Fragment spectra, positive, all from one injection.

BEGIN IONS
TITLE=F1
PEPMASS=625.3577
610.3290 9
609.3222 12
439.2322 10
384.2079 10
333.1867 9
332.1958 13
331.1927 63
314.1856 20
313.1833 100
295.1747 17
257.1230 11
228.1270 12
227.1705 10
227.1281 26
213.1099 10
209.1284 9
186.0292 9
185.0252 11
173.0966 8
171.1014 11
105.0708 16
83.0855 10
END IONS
Ion formula probably C33H53O11+. This scan alone may not settle the call. Eluted at 339 s.

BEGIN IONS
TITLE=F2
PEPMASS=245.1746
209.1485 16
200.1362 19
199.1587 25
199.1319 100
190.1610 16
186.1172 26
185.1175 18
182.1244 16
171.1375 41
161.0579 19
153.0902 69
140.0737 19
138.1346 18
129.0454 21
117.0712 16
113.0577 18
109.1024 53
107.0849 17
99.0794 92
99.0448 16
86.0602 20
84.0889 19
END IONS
Ion C13H25O4+, likely [M+H]+ of C13H24O4; structure open. Some main peaks are unassigned, so the spectrum may be mixed. Eluted at 341 s.

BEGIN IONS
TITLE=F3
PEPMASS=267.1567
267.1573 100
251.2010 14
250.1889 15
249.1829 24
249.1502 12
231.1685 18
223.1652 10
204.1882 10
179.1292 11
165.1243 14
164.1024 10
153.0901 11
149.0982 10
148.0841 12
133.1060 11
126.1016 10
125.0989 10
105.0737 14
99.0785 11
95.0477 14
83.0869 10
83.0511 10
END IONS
Ion formula probably C13H24NaO4+. This ion alone may not settle the call. Eluted at 341 s.

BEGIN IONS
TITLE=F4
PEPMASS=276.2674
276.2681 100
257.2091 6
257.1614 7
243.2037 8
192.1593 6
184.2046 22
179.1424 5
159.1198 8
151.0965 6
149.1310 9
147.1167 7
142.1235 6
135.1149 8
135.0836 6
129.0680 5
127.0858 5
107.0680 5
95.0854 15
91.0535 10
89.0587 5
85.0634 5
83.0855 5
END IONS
Ion formula probably C19H34N+. This scan alone may not settle the call. Eluted at 342 s.

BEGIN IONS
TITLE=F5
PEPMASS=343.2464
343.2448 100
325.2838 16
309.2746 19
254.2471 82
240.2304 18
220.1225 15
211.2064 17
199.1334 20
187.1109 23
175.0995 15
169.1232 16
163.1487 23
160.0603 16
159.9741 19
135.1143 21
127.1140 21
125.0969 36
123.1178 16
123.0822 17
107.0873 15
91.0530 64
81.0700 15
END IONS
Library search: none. No formula scored well. Small ions: 163.1487 C12H19+, 125.0969 C8H13O+, 123.1178 C9H15+, 81.0700 C6H9+. Eluted at 342 s.

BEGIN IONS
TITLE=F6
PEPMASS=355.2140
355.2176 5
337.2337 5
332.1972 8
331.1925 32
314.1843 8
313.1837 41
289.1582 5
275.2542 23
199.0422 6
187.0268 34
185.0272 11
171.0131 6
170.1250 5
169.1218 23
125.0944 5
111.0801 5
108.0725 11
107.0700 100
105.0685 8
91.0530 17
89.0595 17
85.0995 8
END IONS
[M+H]+ of C16H34O6S; a weak lead is 2-(2-dodecoxyethoxy)ethyl hydrogen sulfate, CCCCCCCCCCCCOCCOCCOS(=O)(=O)O or something close to it. Likely class: Organic sulfuric acids and derivatives. (p = 0.51). Eluted at 343 s.
Fragment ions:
- m/z 89.0595 C4H9O2+
- m/z 107.0700 C4H11O3+
- m/z 111.0801 C7H11O+
- m/z 169.1218 C10H17O2+
- m/z 187.0268 C4H11O6S+
- m/z 355.2176 C16H35O6S+ (precursor)
Chance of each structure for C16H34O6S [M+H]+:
- 2-(2-dodecoxyethoxy)ethyl hydrogen sulfate, CCCCCCCCCCCCOCCOCCOS(=O)(=O)O, p=51%
- something else, p=49%

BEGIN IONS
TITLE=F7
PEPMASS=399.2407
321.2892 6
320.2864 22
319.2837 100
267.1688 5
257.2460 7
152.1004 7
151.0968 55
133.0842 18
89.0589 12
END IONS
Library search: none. No formula scored well. Losses from the precursor: SO3 to 319.2837. Small ions: 89.0589 C4H9O2+. Eluted at 343 s.

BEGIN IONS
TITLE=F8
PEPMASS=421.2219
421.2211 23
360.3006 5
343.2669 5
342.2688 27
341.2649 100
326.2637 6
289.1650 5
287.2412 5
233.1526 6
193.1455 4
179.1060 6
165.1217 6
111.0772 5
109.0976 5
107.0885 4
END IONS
Ion formula probably C18H38NaO7S+. This scan alone may not settle the call. (p = 0.64). Eluted at 344 s.
Fragment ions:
- m/z 111.0772 C5H12NaO+
- m/z 179.1060 C11H15O2+
- m/z 233.1526 C15H21O2+
- m/z 341.2649 C18H38NaO4+ (loss of SO3)
- m/z 421.2211 C18H38NaO7S+ (precursor)
Chance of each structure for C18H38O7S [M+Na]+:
- 2-[2-(2-dodecoxyethoxy)ethoxy]ethyl hydrogen sulfate, CCCCCCCCCCCCOCCOCCOCCOS(=O)(=O)O, p=30%
- something else, p=70%

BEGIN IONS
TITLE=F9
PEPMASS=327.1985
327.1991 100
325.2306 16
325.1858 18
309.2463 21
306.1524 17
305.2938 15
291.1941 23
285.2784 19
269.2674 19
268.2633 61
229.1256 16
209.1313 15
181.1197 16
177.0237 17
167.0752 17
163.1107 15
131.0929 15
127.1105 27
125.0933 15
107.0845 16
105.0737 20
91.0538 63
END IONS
Ion formula probably C18H31O3S+. This scan alone may not settle the call. Eluted at 345 s.

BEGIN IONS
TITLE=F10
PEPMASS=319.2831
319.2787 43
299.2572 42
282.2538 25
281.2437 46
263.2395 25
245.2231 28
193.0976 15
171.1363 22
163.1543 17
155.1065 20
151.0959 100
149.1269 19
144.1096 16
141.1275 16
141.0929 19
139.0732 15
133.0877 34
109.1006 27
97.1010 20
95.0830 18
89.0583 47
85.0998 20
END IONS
Composition C18H39O4+; not identified further. This scan alone may not settle the call. Eluted at 346 s.

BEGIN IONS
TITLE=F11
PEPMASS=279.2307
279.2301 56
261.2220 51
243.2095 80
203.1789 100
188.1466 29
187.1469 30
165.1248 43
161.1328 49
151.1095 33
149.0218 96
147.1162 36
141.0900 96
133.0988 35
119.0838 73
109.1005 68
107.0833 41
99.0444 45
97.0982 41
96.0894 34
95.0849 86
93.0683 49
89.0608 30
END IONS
Ion formula probably C18H31O2+. Eluted at 347 s.

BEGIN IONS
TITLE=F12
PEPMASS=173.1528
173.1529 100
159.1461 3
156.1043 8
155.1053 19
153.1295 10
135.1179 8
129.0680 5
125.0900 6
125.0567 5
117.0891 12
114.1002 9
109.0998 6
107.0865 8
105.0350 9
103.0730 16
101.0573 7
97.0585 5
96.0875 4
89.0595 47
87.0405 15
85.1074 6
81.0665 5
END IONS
Ion formula probably C10H21O2+. This scan alone may not settle the call. Eluted at 347 s.

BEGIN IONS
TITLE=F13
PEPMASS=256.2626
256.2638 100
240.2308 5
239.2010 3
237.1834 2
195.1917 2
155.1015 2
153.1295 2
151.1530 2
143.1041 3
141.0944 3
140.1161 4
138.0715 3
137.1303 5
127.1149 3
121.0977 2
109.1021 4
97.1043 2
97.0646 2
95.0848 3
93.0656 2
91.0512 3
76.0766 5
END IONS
Ion formula probably C16H34NO+. Eluted at 349 s.

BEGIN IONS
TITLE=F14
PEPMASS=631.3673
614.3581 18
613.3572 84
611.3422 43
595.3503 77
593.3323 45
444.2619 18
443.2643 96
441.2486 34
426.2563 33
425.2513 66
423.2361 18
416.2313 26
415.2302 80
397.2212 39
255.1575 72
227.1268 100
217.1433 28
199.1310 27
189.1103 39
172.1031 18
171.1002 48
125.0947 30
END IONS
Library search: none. No formula scored well. Losses from the precursor: H2O to 613.3572. Eluted at 349 s.

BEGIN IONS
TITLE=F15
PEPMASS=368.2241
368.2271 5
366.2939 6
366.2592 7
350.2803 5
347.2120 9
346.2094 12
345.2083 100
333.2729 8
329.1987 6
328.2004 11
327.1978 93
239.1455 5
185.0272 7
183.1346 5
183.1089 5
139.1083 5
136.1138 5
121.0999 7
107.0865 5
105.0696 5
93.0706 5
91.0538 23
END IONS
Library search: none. No formula scored well. Small ions: 107.0865 C8H11+, 105.0696 C8H9+, 93.0706 C7H9+, 91.0538 C7H7+. Possible markers: 91.0538 (benzyl or tropylium). Eluted at 349 s.

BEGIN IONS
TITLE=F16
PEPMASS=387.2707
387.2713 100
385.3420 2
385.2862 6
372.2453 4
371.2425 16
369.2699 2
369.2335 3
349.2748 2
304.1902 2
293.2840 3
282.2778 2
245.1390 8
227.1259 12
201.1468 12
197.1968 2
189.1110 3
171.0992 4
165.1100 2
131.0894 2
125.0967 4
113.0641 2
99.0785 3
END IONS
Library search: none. No formula scored well. Small ions: 125.0967 C8H13O+. Eluted at 350 s.

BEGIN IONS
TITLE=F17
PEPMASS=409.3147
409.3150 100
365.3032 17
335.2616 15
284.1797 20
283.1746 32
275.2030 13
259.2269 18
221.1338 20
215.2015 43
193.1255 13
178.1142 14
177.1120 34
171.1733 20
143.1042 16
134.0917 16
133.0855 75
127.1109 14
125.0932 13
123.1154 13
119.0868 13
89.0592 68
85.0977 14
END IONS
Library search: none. Ranked ion formulas (unconfirmed): C21H45O7+ 0.24. Small ions: 89.0592 C4H9O2+. Possible markers: 89.0592 (polyethylene glycol unit). Eluted at 351 s.

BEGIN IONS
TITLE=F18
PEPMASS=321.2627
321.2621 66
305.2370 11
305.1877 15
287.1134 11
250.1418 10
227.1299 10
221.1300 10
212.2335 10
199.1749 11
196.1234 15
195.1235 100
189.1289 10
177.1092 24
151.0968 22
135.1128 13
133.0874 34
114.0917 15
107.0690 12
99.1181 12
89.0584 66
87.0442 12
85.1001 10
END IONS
Ion formula probably C17H37O5+. This scan alone may not settle the call. Eluted at 352 s.

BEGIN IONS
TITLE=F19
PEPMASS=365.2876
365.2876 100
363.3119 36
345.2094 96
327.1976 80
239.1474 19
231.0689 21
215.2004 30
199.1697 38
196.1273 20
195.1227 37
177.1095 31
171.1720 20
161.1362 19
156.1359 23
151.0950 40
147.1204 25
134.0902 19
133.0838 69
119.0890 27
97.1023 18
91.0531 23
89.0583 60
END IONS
Ion formula probably C19H41O6+. This scan alone may not settle the call. Some main peaks are unassigned, so the spectrum may be mixed. Eluted at 352 s.

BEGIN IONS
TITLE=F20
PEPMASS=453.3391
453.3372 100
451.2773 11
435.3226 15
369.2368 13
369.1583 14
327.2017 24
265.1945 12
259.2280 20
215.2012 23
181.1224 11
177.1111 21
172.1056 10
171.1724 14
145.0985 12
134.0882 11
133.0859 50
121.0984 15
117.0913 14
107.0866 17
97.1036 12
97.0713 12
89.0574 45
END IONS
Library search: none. No formula scored well. Small ions: 107.0866 C8H11+. Eluted at 352 s.

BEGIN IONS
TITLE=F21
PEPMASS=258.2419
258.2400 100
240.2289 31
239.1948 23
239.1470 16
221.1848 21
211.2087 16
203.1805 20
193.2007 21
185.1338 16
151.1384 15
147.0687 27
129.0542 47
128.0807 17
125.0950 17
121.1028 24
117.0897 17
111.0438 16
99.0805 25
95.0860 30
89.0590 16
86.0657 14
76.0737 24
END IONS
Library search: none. No formula scored well. Small ions: 89.0590 C4H9O2+. Possible markers: 89.0590 (polyethylene glycol unit). Eluted at 352 s.

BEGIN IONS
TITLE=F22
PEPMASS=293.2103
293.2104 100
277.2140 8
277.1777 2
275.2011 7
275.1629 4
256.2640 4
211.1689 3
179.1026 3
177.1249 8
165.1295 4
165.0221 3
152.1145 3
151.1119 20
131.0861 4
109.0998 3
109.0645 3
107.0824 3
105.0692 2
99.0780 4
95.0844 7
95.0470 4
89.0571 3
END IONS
Composition C18H29O3+; not identified further. This scan alone may not settle the call. Eluted at 354 s.

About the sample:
Listed for the study as a whole: Homo sapiens, environmental samples
Mass spectrometer: maXis
Preparation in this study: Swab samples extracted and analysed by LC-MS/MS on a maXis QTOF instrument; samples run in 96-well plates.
Sample: material: house floor surface
Project: Amazon skin and environmental samples
